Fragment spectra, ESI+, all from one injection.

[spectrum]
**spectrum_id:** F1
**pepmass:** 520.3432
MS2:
98.982=10
107.089=7
109.103=4
121.101=7 "C9H13+"
125.001=43
156.974=5
166.060=8
167.123=4
178.118=4
184.073=100 "C5H15NO4P+"
185.078=10
186.076=4
187.113=5
226.151=4
258.112=7 "C15H16NO3+"
275.128=6 "C16H19O4+"
307.194=4
337.114=5
375.148=5
502.361=4
517.328=9
518.335=7
Result: Tentatively the lipid LPC 18:2 (C26H50NO7P, [M+H]+). A better scan would help confirm this. Observed at 5.4 min.

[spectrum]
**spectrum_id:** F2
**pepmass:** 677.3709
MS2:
107.088=2
125.038=2
189.087=3 "C10H14NaO2+"
192.107=2
219.137=2 "C14H19O2+"
227.132=3
245.136=2 "C10H22NaO5+"
311.039=2
339.152=2
347.085=5
347.178=2
365.136=12
461.263=2
515.318=29 "C25H48NaO9+"
516.319=4
517.323=2
561.334=3
627.965=2
674.425=3
675.397=4
675.463=6
677.371=100 "C31H58NaO14+ (precursor)"
Result: Ion formula probably C31H58NaO14+. A better scan would help confirm this. Observed at 5.5 min.

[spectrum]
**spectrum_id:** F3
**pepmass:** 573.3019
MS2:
75.104=5
95.086=6 "C7H11+"
98.984=10 "H4O4P+"
107.087=5
123.113=8
155.008=17
164.108=6
164.924=5
165.165=7 "C12H21+"
173.022=10
229.139=6
239.244=8
261.052=8 "C10H14O6P+"
261.108=6 "C8H22O7P+"
313.274=100 "C19H37O3+"
314.277=22
315.279=7
319.152=6 "C11H28O8P+"
333.188=6
334.099=5
335.076=7
571.323=10
Result: Probably LPI 16:0, C25H49O12P, as [M+H]+. Observed at 5.5 min.

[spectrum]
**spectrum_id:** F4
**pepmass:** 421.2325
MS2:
121.105=6
125.087=7
129.070=7 "C10H9+"
135.080=6 "C9H11O+"
146.983=38 "C4H4O4P+"
150.019=6
157.011=6
185.103=9
203.046=17
212.181=6
221.055=26 "C6H15NaO5P+"
222.058=8
231.907=7
241.174=12
247.069=9 "C8H17NaO5P+"
261.257=6
297.166=7
321.092=6
321.142=100 "C12H27NaO6P+"
322.147=17
357.433=7
421.233=83 "C18H39NaO7P+ (precursor)"
Result: Tentatively Tri(butoxyethyl)phosphate, CCCCOCCOP(=O)(OCCOCCCC)OCCOCCCC (C18H39O7P, [M+Na]+). Class: Organic phosphoric acids and derivatives. Observed at 5.8 min.
Possible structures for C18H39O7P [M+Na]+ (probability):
  0.66 Tri(butoxyethyl)phosphate, CCCCOCCOP(=O)(OCCOCCCC)OCCOCCCC
  0.34 not listed

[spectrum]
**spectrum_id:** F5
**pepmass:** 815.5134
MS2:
147.121=1
199.092=3
200.099=2
214.116=1
227.120=1
243.118=3 "C19H15+"
271.156=2
273.129=1 "C11H22NaO6+"
287.146=3 "C12H24NaO6+"
303.139=1 "C21H19O2+"
331.177=1 "C16H27O7+"
365.142=1
375.203=2 "C18H31O8+"
376.203=1
391.194=1
551.298=1
552.294=1
689.389=1
729.403=6 "C35H62NaO14+ (loss of C6H14)"
730.411=3 "C35H63NaO14+•"
731.414=1
815.513=100 "C41H76NaO14+ (precursor)"
Result: Ion formula probably C41H76NaO14+. Observed at 6.0 min.

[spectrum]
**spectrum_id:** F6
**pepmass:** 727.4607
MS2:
111.044=2 "C6H7O2+"
127.035=3
155.069=3 "C6H12NaO3+"
169.101=2 "C13H13+"
184.108=2
199.090=3
214.116=2
227.136=2
271.154=2 "C14H23O5+"
287.142=3
391.186=3
463.250=3 "C20H40NaO10+"
464.251=3
469.354=3 "C27H49O6+"
470.362=2
479.256=2
507.268=2
601.330=2
641.349=9 "C31H54NaO12+ (loss of C6H14)"
642.347=3
655.360=2
727.459=100
Result: Ion C37H68NaO12+, likely [M+Na]+ of C37H68O12; structure open. A better scan would help confirm this. Observed at 6.0 min.

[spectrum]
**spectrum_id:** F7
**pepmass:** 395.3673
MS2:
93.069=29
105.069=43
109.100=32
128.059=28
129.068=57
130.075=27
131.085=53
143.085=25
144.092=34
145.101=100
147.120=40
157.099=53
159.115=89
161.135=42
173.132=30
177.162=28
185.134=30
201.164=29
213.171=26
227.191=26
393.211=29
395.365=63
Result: Ion formula probably C29H47+. A better scan would help confirm this. Much of the strong signal is not assigned to this ion. Observed at 6.6 min.

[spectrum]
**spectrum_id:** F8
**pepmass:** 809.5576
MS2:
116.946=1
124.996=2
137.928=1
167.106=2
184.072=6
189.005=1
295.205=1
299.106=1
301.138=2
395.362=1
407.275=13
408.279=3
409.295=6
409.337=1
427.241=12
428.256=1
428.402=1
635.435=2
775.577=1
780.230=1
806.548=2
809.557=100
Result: No confident formula. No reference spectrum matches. Observed at 6.7 min.

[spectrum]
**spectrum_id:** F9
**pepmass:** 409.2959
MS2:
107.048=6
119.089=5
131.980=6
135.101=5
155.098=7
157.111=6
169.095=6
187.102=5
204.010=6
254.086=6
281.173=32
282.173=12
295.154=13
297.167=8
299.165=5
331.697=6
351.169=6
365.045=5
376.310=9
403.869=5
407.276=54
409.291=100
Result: Fragments with one fitting formula: 135.101 C6H15O3+. No confident formula. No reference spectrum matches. Observed at 6.7 min.

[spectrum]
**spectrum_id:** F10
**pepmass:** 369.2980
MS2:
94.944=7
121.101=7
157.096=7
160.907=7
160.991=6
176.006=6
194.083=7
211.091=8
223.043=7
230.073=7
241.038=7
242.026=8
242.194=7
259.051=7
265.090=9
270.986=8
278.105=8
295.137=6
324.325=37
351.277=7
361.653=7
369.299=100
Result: Fragments with one fitting formula: 121.101 C9H13+. No confident formula. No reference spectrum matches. Observed at 6.9 min.

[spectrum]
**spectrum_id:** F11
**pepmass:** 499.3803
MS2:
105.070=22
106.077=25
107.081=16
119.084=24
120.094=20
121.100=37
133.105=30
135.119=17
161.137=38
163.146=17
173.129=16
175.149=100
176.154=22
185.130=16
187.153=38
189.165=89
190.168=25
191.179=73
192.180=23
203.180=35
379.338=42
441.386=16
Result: Ion formula probably C32H51O4+. Observed at 7.1 min.

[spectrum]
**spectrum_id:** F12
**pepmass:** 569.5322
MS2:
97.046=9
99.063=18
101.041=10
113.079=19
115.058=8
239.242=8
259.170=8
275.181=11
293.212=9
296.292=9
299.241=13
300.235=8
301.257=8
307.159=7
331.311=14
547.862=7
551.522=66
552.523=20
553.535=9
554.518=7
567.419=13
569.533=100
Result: Losses from the precursor: H2O to 551.522. Candidate ion formulas, none certain: C39H69O2+, score 0.78; C36H73O2S+, score 0.16. If right, neutral C39H68O2, [M+H]+. Under C39H69O2+: assigned ions: 551.522 C39H67O+, 259.170 C17H23O2+. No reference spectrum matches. Observed at 7.2 min.

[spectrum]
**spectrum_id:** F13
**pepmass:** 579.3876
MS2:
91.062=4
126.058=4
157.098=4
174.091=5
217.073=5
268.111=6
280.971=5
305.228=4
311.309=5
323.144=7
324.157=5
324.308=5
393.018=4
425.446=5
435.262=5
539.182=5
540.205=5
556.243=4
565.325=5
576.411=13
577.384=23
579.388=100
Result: No confident formula. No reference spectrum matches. Observed at 7.3 min.

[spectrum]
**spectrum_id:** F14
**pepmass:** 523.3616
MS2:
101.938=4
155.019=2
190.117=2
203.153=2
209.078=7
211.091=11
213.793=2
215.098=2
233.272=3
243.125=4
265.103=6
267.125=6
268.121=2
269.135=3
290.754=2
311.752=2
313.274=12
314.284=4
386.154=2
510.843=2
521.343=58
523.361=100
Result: Ion formula probably C28H52NaO7+. A better scan would help confirm this. Observed at 7.3 min.

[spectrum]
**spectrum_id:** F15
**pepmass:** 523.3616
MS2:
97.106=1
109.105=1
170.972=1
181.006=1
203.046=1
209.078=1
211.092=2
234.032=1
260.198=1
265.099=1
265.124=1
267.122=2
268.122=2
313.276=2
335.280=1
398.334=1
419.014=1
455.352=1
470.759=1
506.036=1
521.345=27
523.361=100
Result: Ion formula probably C28H52NaO7+. Observed at 7.3 min.

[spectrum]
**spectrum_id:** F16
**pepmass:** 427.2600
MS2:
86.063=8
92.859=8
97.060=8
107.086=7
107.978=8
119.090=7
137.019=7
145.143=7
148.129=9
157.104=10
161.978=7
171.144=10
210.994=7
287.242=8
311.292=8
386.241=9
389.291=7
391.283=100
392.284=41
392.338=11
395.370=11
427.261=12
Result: Losses from the precursor: HCl to 391.283. Fragments with one fitting formula: 107.086 C8H11+. No confident formula. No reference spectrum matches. Observed at 7.5 min.

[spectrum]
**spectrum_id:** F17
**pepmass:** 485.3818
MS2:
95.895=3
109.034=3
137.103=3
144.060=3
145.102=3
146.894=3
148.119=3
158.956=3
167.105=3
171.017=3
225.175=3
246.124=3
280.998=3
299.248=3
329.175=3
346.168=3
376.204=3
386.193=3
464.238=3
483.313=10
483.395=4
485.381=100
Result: Fragments with one fitting formula: 145.102 C11H13+. No confident formula. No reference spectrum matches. Observed at 7.5 min.

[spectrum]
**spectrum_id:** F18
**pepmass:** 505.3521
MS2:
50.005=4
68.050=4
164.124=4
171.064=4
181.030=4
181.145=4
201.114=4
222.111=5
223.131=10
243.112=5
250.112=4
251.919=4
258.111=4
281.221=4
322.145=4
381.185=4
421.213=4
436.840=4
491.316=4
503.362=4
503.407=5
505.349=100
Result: Ion formula probably C30H49O6+. A better scan would help confirm this. Observed at 7.5 min.

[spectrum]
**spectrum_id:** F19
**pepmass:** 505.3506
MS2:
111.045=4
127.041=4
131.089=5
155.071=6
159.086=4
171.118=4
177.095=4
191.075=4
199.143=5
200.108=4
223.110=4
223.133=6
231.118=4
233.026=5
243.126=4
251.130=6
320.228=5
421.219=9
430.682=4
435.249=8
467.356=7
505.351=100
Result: Ion formula probably C30H49O6+. A better scan would help confirm this. Observed at 7.5 min.

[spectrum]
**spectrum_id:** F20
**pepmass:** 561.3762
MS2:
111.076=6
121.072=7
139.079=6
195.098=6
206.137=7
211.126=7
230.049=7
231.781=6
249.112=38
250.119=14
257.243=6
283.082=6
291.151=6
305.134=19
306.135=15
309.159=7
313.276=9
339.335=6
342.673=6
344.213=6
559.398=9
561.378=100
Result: No confident formula. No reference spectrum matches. Observed at 7.6 min.

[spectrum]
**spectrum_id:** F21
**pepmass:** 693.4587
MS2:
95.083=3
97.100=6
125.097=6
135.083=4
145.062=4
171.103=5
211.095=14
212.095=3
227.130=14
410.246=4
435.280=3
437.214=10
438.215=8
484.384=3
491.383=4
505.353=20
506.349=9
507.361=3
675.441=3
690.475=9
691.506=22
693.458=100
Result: Ion formula probably C37H66NaO10+. A better scan would help confirm this. Observed at 7.7 min.

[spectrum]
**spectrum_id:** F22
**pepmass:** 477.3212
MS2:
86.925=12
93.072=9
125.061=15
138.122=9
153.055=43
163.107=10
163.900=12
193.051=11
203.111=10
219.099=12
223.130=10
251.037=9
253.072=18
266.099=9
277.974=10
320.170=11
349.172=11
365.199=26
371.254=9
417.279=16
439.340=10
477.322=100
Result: Ion formula probably C28H45O6+. Observed at 7.7 min.

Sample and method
Mass spectrometer: maXis
Study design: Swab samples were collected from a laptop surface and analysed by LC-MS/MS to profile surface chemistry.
Run type: blank
Project: laptop v3
